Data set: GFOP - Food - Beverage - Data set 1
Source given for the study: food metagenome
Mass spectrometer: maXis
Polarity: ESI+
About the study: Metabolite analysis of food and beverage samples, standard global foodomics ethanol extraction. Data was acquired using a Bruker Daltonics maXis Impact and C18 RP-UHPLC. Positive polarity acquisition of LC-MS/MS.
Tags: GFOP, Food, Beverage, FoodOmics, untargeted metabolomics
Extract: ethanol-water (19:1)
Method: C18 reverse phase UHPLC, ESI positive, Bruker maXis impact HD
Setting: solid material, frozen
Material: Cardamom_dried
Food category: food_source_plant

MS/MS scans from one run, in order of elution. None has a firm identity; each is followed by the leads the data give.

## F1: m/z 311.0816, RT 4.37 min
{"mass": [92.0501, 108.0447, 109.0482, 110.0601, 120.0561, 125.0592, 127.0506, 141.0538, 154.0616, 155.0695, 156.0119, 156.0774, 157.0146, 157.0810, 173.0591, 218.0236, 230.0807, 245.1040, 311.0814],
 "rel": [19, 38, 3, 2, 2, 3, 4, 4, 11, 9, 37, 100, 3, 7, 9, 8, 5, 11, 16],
 "annotation": ["C6H6N+ (*c1ccc(N)cc1)", "C6H6NO+", "", "", "", "", "C5H7N2O2+ (loss of C7H8N2O2S)", "", "C6H8N3O2+ (*Nc1cc(OC)nc(OC)n1)", "", "C6H6NO2S+ (*S(=O)(=O)c1ccc(N)cc1)", "C6H10N3O2+ (*Nc1cc(OC)nc(OC)n1)", "", "", "", "C6H8N3O4S+ (*S(=O)(=O)Nc1cc(OC)nc(OC)n1)", "", "C12H13N4O2+ (loss of H2O2S)", "precursor"]}
Call: [M+H]+ of C12H14N4O4S, probably Sulfadimethoxine, COc1cc(NS(=O)(=O)c2ccc(N)cc2)nc(OC)n1. Class: Benzene and substituted derivatives.
Structure candidates for C12H14N4O4S [M+H]+, most likely first: Sulfadimethoxine, COc1cc(NS(=O)(=O)c2ccc(N)cc2)nc(OC)n1, p=0.79; sulphamoprine, COc1cc(OC)nc(NS(=O)(=O)c2ccc(N)cc2)n1, p=0.09; Sulfadoxine, COc1ncnc(NS(=O)(=O)c2ccc(N)cc2)c1OC, p=0.05; other, p=0.07

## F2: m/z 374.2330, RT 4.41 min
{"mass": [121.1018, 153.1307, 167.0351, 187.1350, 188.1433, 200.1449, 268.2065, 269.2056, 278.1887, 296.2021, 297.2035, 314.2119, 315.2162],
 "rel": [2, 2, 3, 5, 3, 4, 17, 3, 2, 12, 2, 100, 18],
 "annotation": ["", "", "", "", "", "C14H18N+ (loss of C8H14O4)", "C19H26N+ (loss of C3H6O4)", "", "", "C20H26NO+ (loss of C2H6O3)", "", "C20H28NO2+ (loss of C2H4O2)", ""]}
Call: Tentative composition C22H32NO4+.

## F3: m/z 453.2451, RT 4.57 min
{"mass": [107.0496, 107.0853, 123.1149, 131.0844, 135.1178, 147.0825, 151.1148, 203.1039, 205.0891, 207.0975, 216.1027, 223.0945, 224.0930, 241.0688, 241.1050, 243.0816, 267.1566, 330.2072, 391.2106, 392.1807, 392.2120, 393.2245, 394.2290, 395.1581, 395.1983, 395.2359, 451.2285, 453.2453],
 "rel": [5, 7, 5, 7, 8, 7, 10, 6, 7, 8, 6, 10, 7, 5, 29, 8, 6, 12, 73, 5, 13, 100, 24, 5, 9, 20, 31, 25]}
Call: Mass differences fit C2H4O2 to 393.2245. Low-mass fragments fit 107.0853 C8H11+, 107.0496 C7H7O+.

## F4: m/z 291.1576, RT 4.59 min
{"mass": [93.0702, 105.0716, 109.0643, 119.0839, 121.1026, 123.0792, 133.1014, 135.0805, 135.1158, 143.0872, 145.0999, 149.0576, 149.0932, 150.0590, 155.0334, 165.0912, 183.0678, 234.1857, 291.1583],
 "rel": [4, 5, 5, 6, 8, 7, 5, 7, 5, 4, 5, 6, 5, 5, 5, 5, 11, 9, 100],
 "annotation": ["C7H9+ (loss of C8H15NaO4)", "", "C7H9O+ (loss of C8H15NaO3)", "", "", "C6H12NaO+ (loss of C9H12O3)", "", "C9H11O+ (loss of C6H13NaO3)", "", "", "", "C7H10NaO2+ (loss of C8H14O2)", "C8H14NaO+ (loss of C7H10O3)", "", "C7H7O4+ (loss of C8H17Na)", "C10H13O2+ (loss of C5H11NaO2)", "", "", "precursor"]}
Call: Tentative composition C15H24NaO4+.

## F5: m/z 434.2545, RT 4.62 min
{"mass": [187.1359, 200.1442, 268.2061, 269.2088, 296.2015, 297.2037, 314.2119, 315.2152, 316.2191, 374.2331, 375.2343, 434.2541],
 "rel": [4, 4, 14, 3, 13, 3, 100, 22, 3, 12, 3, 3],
 "annotation": ["", "", "C19H26N+ (loss of C5H10O6)", "", "C20H26NO+ (loss of C4H10O5)", "", "C20H28NO2+ (loss of C4H8O4)", "", "", "C22H32NO4+ (loss of C2H4O2)", "", "precursor"]}
Call: Tentative composition C24H36NO6+.

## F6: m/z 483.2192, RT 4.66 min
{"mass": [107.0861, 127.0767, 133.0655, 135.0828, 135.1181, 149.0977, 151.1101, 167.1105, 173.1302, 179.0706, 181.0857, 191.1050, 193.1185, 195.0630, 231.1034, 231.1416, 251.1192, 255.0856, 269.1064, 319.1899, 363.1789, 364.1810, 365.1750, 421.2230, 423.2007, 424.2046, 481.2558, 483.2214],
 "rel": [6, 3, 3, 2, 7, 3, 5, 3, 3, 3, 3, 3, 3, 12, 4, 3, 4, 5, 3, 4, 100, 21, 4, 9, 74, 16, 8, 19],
 "annotation": ["C8H11+", "", "", "", "", "", "", "", "", "", "", "", "", "C8H12NaO4+", "", "", "", "C10H16NaO6+", "", "", "C18H28NaO6+ (loss of C4H8O4)", "", "", "C21H34NaO7+ (loss of CH2O3)", "C20H32NaO8+ (loss of C2H4O2)", "", "", "precursor"]}
Call: C22H36NaO10+; most likely C22H36O10 as [M+Na]+. No structure assigned.

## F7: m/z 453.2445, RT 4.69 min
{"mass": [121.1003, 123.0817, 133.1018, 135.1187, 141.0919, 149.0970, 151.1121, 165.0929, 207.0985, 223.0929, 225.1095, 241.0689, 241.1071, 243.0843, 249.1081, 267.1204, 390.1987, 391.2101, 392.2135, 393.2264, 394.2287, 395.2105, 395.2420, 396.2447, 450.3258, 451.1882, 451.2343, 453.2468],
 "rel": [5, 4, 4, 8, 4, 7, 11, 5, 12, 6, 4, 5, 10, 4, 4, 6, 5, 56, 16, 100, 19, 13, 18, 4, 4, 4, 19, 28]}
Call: Low-mass fragments fit 149.0970 C10H13O+.

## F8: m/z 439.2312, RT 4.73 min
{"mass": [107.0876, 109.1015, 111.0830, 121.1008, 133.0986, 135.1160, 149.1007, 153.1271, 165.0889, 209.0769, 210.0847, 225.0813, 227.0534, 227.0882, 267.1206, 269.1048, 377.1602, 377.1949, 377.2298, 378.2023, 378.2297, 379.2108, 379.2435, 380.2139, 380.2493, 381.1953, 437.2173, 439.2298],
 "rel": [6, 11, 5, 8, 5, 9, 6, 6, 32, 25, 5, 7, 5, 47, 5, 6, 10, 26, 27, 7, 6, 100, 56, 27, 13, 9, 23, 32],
 "annotation": ["", "C8H13+", "", "", "", "", "", "", "C8H14NaO2+", "", "", "", "C8H12NaO6+", "", "C12H20NaO5+ (loss of C9H16O3)", "", "", "C19H30NaO6+ (loss of C2H6O2)", "C20H34NaO5+ (loss of CH2O3)", "", "", "C19H32NaO6+ (loss of C2H4O2)", "", "", "", "", "", "precursor"]}
Call: Tentative composition C21H36NaO8+.

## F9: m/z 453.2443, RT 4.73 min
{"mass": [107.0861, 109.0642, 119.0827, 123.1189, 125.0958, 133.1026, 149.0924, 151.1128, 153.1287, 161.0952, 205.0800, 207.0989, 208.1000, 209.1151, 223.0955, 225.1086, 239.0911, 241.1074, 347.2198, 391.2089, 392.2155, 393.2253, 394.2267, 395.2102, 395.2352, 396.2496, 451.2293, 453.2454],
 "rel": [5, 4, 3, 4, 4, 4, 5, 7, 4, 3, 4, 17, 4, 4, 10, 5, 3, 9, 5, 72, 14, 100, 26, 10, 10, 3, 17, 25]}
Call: Mass differences fit C2H4O2 to 393.2253.

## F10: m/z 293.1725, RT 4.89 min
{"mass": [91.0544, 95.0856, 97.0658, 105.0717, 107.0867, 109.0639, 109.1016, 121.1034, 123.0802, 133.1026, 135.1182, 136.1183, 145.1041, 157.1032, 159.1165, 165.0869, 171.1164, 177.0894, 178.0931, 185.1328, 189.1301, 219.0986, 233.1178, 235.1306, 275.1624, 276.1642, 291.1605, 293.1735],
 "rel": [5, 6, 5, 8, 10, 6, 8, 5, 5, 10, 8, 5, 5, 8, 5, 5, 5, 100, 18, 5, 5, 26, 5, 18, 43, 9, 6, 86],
 "annotation": ["C7H7+", "C7H11+ (loss of C8H15NaO4)", "C6H9O+ (loss of C9H17NaO3)", "", "C8H11+ (loss of C7H15NaO4)", "", "C8H13+ (loss of C7H13NaO4)", "", "C8H11O+ (loss of C7H15NaO3)", "", "", "", "", "", "C12H15+ (loss of C3H11NaO4)", "", "C13H15+ (loss of C2H11NaO4)", "C9H14NaO2+ (loss of C6H12O2)", "", "C14H17+ (loss of CH9NaO4)", "", "", "", "C12H20NaO3+ (loss of C3H6O)", "C15H24NaO3+ (loss of H2O)", "", "", "precursor"]}
Call: Tentative composition C15H26NaO4+.

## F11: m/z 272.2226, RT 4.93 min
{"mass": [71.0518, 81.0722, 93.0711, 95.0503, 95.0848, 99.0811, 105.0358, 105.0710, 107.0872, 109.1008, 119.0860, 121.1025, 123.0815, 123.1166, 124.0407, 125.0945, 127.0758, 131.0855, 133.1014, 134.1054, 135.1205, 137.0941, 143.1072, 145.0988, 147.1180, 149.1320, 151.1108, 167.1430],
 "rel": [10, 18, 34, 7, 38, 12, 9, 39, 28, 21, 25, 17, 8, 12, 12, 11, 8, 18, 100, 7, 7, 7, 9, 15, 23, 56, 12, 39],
 "annotation": ["", "", "C7H9+ (loss of C8H21NO3)", "C6H7O+ (loss of C9H23NO2)", "C7H11+ (loss of C8H19NO3)", "C6H11O+ (loss of C9H19NO2)", "", "C8H9+ (loss of C7H21NO3)", "", "C8H13+ (loss of C7H17NO3)", "C9H11+ (loss of C6H19NO3)", "", "C8H11O+ (loss of C7H19NO2)", "", "", "", "C7H11O2+ (loss of C8H19NO)", "C10H11+ (loss of C5H19NO3)", "", "", "", "", "C8H15O2+ (loss of C7H15NO)", "", "C11H15+ (loss of C4H15NO3)", "C11H17+ (loss of C4H13NO3)", "", "C11H19O+ (loss of C4H11NO2)"]}
Call: Tentative composition C15H30NO3+. This spectrum alone may not be enough to confirm it.

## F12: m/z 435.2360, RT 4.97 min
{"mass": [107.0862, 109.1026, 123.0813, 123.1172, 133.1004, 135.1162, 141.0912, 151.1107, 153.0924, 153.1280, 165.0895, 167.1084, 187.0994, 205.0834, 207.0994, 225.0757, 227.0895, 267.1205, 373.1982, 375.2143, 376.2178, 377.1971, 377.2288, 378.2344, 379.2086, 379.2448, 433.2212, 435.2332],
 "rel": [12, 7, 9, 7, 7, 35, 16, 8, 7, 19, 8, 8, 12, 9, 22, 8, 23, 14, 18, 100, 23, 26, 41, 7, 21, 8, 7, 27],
 "annotation": ["C8H11+", "", "C8H11O+", "", "", "", "C8H13O2+", "", "C9H13O2+", "", "C8H14NaO2+", "", "", "C10H14NaO3+", "C10H16NaO3+", "C11H13O5+", "C9H16NaO5+", "C12H20NaO5+ (loss of C10H16O2)", "C20H30NaO5+ (loss of C2H6O2)", "C20H32NaO5+ (loss of C2H4O2)", "", "", "", "", "C19H32NaO6+ (loss of C3H4O)", "", "", "precursor"]}
Call: C22H36NaO7+; most likely C22H36O7 as [M+Na]+. No structure assigned.

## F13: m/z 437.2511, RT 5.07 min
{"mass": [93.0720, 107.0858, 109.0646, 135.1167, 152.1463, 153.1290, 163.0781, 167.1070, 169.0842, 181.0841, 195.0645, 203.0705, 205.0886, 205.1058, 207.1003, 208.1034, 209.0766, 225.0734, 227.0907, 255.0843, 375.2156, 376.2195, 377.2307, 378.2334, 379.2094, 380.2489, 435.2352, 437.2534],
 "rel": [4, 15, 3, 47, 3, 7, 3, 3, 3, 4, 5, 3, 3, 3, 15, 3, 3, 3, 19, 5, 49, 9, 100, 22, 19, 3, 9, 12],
 "annotation": ["", "C8H11+", "", "", "", "", "", "", "", "", "", "", "", "", "C10H16NaO3+", "", "", "", "C9H16NaO5+", "C10H16NaO6+ (loss of C12H22O)", "C20H32NaO5+ (loss of C2H6O2)", "", "C20H34NaO5+ (loss of C2H4O2)", "", "C19H32NaO6+ (loss of C3H6O)", "", "", "precursor"]}
Call: C22H38NaO7+; most likely C22H38O7 as [M+Na]+. No structure assigned.

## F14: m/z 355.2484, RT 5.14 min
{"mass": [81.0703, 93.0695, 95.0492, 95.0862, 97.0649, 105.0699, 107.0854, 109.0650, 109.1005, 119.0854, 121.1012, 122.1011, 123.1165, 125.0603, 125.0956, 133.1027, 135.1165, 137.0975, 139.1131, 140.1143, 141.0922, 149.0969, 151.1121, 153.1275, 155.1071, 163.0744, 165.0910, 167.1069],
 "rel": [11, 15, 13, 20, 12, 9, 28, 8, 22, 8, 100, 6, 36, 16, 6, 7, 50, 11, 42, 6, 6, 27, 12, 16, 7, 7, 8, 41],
 "annotation": ["C6H9+", "C7H9+", "C6H7O+", "C7H11+", "C6H9O+", "C8H9+", "C8H11+", "C7H9O+", "C8H13+", "C9H11+", "", "", "", "C7H9O2+", "C8H13O+", "", "", "C9H13O+", "C9H15O+", "", "C8H13O2+", "C10H13O+", "", "", "C9H15O2+", "", "C10H13O2+ (loss of C10H22O3)", "C10H15O2+ (loss of C10H20O3)"]}
Call: C20H35O5+; most likely C20H34O5 as [M+H]+. No structure assigned.

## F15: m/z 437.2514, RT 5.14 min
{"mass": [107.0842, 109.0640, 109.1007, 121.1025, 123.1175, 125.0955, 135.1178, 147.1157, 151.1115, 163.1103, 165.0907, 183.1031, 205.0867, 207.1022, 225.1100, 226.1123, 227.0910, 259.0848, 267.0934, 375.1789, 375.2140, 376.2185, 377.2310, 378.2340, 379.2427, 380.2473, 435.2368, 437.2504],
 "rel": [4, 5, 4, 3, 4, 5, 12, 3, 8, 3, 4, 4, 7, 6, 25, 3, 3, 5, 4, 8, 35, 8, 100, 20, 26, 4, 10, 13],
 "annotation": ["", "", "", "", "", "C8H13O+", "", "", "", "", "", "C10H15O3+", "C12H13O3+", "C12H15O3+", "C10H18NaO4+", "", "", "", "", "", "C20H32NaO5+ (loss of C2H6O2)", "", "C20H34NaO5+ (loss of C2H4O2)", "", "", "", "", "precursor"]}
Call: C22H38NaO7+; most likely C22H38O7 as [M+Na]+. No structure assigned.

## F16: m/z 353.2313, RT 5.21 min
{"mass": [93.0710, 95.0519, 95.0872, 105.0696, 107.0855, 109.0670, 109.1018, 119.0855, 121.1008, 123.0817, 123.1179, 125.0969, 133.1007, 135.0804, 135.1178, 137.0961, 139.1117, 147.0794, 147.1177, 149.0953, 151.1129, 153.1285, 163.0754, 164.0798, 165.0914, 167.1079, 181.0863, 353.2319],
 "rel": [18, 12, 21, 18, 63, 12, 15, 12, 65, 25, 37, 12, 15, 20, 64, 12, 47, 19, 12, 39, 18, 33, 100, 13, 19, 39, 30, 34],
 "annotation": ["C7H9+", "", "", "C8H9+", "C8H11+", "", "C8H13+", "C9H11+", "", "C8H11O+", "", "C8H13O+", "", "C9H11O+", "", "C9H13O+", "C9H15O+", "", "C11H15+", "", "", "", "C10H11O2+ (loss of C10H22O3)", "", "C10H13O2+ (loss of C10H20O3)", "C10H15O2+ (loss of C10H18O3)", "C10H13O3+ (loss of C10H20O2)", "precursor"]}
Call: Tentative composition C20H33O5+.

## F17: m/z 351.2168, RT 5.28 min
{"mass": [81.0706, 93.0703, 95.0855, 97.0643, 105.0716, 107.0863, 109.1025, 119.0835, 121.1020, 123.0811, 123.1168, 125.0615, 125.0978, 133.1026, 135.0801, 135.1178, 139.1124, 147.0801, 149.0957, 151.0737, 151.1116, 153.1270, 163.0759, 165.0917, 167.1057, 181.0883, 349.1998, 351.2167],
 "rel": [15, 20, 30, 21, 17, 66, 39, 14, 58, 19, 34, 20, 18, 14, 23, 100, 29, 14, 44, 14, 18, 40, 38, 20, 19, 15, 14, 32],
 "annotation": ["C6H9+", "C7H9+", "C7H11+", "C6H9O+", "", "C8H11+", "C8H13+", "", "", "C8H11O+", "", "", "", "", "C9H11O+", "", "C9H15O+", "C10H11O+", "C10H13O+", "", "", "", "C10H11O2+ (loss of C10H20O3)", "C10H13O2+ (loss of C10H18O3)", "", "", "", "precursor"]}
Call: C20H31O5+; most likely C20H30O5 as [M+H]+. No structure assigned.

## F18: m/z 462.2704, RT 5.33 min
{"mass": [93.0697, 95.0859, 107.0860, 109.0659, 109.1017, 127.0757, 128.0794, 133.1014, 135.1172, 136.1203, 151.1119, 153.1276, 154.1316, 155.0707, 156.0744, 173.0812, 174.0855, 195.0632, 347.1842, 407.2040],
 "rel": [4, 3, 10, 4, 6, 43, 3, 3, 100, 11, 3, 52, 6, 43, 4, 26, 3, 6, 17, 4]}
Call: Low-mass fragments fit 155.0707 C8H11O3+, 127.0757 C7H11O2+, 109.1017 C8H13+, 107.0860 C8H11+.

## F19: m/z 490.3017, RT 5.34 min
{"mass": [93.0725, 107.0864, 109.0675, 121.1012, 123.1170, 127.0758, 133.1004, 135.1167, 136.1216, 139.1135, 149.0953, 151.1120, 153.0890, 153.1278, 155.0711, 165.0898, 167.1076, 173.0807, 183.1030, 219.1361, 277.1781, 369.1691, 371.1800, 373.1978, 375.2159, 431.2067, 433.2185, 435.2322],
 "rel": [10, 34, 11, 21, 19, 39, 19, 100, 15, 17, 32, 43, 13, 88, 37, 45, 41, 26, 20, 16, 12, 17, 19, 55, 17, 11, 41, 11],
 "annotation": ["", "C8H11+", "", "", "", "C7H11O2+", "", "", "", "", "", "", "", "", "C8H11O3+", "", "C10H15O2+", "C8H13O4+", "C10H15O3+", "", "", "", "", "", "", "", "", ""]}
Call: Tentative composition C24H44NO9+. This ion alone may not settle the call.
